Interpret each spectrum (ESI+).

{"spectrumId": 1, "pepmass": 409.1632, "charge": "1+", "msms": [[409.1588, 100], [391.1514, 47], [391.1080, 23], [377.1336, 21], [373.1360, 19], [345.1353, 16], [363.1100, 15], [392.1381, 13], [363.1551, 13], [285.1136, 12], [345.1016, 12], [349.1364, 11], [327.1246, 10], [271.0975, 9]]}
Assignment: No formula scored well. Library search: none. RT 2.6 min.

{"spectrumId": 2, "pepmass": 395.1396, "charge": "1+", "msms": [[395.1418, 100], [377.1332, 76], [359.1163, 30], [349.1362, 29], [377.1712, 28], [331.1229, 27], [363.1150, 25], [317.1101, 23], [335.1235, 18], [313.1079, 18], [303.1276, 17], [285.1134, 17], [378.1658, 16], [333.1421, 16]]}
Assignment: Probably not a sample metabolite as such: calcium adduct ion, CaC13H29N3O6S+. RT 2.6 min.

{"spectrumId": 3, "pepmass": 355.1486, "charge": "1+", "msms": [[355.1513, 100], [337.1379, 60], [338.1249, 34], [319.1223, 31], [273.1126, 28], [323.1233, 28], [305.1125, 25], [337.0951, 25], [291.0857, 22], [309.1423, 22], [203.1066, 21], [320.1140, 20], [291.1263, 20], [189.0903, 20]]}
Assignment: Best ion formula, uncertain: C16H23N2O7+. This ion alone may not settle the call. RT 2.6 min.

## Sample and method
Source given for the study: environmental samples
Mass spectrometer: Q Exactive
Preparation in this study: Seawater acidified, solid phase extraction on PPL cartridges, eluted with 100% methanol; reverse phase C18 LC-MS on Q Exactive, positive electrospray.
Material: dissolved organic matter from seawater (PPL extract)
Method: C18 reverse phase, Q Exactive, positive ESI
Extract: solid phase extraction (PPL), methanol
Project: Lab ETNP 2017 and 2018
Tags: DOM, marine metabolomes
